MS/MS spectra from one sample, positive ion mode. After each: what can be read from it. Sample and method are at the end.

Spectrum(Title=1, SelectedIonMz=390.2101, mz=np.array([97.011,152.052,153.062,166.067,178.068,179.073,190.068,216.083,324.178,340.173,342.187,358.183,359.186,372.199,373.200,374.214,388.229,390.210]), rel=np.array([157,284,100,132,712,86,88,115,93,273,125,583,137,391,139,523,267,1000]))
Ion C22H32NO3S+, likely [M+H]+ of C22H31NO3S; structure open. It comes off at 4.8 min.
Fragment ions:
m/z 97.011 C5H5S+
m/z 178.068 C10H12NS+
m/z 190.068 C11H12NS+
m/z 216.083 C13H14NS+
m/z 324.178 C21H26NS+
m/z 340.173 C21H26NOS+
m/z 342.187 C21H28NOS+
m/z 358.183 C21H28NO2S+
m/z 372.199 C22H30NO2S+
m/z 390.210 C22H32NO3S+ (precursor)

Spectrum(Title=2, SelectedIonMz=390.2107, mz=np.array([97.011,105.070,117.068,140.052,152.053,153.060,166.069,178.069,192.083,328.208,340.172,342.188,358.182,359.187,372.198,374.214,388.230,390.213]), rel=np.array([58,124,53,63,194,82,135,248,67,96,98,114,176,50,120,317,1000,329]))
The ion is C22H32NO3S+. It comes off at 4.8 min.

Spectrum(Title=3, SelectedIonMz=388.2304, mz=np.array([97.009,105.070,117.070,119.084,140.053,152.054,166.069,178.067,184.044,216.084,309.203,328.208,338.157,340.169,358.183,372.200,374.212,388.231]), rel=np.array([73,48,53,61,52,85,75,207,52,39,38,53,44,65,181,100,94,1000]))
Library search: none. Ranked ion formulas (unconfirmed): C23H34NO2S+ 0.22. Losses from the precursor: C2H4O2 to 328.208. Low-mass fragments fit 117.070 C9H9+, 105.070 C8H9+. It comes off at 4.9 min.

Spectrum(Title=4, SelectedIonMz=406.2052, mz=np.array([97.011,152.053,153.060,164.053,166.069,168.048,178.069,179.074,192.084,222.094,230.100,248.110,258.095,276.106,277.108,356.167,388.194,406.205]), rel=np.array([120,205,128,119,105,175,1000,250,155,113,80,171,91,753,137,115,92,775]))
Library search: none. Ranked ion formulas (unconfirmed): C22H32NO4S+ 0.59. The first would be C22H31NO4S as [M+H]+. Under C22H32NO4S+: fragments: 388.194 C22H30NO3S+, 356.167 C21H26NO2S+, 276.106 C15H18NO2S+, 258.095 C15H16NOS+, 248.110 C14H18NOS+, 230.100 C14H16NS+, 222.094 C12H16NOS+, 192.084 C11H14NS+, 178.069 C10H12NS+, 164.053 C9H10NS+, 97.011 C5H5S+. It comes off at 4.9 min.

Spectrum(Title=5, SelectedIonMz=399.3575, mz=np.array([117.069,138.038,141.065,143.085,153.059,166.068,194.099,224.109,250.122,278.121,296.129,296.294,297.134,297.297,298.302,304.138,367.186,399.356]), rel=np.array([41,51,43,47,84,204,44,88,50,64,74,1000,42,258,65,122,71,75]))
Ion C23H47N2O3+, likely [M+H]+ of C23H46N2O3; structure open. Class: Carboxylic acids and derivatives. It comes off at 5.0 min.
Fragment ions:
m/z 117.069 C9H9+
m/z 141.065 C6H9N2O2+
m/z 143.085 C11H11+
m/z 296.294 C19H38NO+
m/z 399.356 C23H47N2O3+ (precursor)
Possible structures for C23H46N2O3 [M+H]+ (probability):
50% pendecamaine, CCCCCCCCCCCCCCCC(=O)NCCC[N+](C)(C)CC(=O)[O-]
50% something else

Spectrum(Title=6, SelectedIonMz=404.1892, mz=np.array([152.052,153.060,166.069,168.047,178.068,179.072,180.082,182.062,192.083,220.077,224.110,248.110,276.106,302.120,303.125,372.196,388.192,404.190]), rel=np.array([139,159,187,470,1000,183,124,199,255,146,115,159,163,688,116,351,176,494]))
Ion formula probably C22H30NO4S+. It comes off at 5.0 min.
Fragment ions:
m/z 178.068 C10H12NS+
m/z 182.062 C9H12NOS+
m/z 192.083 C11H14NS+
m/z 220.077 C15H10NO+
m/z 224.110 C12H18NOS+
m/z 248.110 C14H18NOS+
m/z 276.106 C15H18NO2S+
m/z 302.120 C17H20NO2S+
m/z 404.190 C22H30NO4S+ (precursor)

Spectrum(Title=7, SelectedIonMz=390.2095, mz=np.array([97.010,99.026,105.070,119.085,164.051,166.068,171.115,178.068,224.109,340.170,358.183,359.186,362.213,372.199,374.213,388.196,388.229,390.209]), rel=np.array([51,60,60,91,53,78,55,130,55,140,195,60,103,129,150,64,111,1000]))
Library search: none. No confident formula. Losses from the precursor: H2O to 372.199, CO to 362.213, CH4O to 358.183. Low-mass fragments fit 119.085 C9H11+, 105.070 C8H9+. It comes off at 5.2 min.

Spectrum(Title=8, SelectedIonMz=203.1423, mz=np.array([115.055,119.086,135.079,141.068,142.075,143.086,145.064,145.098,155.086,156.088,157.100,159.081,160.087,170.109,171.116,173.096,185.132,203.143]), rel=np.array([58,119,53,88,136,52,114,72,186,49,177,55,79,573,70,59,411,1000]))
Ion C14H19O+, likely [M+H]+ of C14H18O; structure open. It comes off at 5.2 min.
Fragment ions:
m/z 115.055 C9H7+
m/z 119.086 C9H11+
m/z 143.086 C11H11+
m/z 145.064 C10H9O+
m/z 155.086 C12H11+
m/z 159.081 C11H11O+
m/z 170.109 C13H14+•
m/z 171.116 C13H15+
m/z 173.096 C12H13O+
m/z 185.132 C14H17+
m/z 203.143 C14H19O+ (precursor)

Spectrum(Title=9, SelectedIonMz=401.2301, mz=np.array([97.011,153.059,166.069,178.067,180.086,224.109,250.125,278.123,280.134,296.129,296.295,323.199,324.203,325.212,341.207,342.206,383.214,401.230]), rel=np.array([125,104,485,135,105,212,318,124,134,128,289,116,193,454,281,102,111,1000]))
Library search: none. No confident formula. Losses from the precursor: C2H4O2 to 341.207. It comes off at 5.2 min.

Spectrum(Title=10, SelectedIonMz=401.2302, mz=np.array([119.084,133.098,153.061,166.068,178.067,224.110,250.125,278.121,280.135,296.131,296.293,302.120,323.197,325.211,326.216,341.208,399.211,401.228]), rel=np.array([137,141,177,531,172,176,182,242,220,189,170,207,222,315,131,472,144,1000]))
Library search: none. No confident formula. Losses from the precursor: C2H4O2 to 341.208. It comes off at 5.3 min.

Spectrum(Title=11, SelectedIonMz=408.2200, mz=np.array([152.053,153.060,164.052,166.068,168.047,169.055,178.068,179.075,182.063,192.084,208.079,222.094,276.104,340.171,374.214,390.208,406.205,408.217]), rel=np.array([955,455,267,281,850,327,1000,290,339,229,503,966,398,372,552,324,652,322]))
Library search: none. Ranked ion formulas (unconfirmed): C22H34NO4S+ 0.83. The first would be C22H33NO4S as [M+H]+. Under C22H34NO4S+: peaks explained: 390.208 C22H32NO3S+, 340.171 C21H26NOS+, 276.104 C15H18NO2S+, 222.094 C12H16NOS+, 208.079 C11H14NOS+, 192.084 C11H14NS+, 182.063 C9H12NOS+, 178.068 C10H12NS+, 164.052 C9H10NS+. Losses from the precursor: H2O to 390.208. It comes off at 5.3 min.

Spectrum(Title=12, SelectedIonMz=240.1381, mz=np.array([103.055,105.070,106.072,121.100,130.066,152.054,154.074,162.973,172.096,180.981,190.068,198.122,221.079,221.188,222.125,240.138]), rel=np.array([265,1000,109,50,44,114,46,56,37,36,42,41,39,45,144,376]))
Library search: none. Ranked ion formulas (unconfirmed): C16H18NO+ 0.93. The first would be C16H17NO as [M+H]+. Under C16H18NO+: peaks explained: 130.066 C9H8N+, 121.100 C9H13+, 105.070 C8H9+, 103.055 C8H7+. It comes off at 5.3 min.

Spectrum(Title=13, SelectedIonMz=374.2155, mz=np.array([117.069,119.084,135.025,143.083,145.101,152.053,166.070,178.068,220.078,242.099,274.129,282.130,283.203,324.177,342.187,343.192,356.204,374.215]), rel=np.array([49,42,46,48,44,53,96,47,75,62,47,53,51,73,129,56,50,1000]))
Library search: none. No confident formula. Losses from the precursor: H2O to 356.204, CH4O to 342.187. Low-mass fragments fit 145.101 C11H13+. It comes off at 5.3 min.

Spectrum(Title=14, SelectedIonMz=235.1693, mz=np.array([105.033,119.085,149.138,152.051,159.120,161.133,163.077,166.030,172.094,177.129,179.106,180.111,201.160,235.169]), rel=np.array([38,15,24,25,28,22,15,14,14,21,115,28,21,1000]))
The ion is C15H23O2+. It comes off at 5.3 min.

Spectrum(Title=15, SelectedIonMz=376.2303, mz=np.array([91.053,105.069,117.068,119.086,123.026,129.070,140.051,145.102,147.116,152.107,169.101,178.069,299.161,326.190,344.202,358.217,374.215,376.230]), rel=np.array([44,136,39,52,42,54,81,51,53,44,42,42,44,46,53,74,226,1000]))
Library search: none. No confident formula. Losses from the precursor: H2O to 358.217, CH4O to 344.202. Low-mass fragments fit 169.101 C13H13+, 147.116 C11H15+, 145.102 C11H13+, 129.070 C10H9+, 119.086 C9H11+. It comes off at 5.5 min.

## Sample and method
Organism or sample type: Cyanobacteria
Acquired on: maXis
Dataset: Cyanobacteria Plate 32 33 34
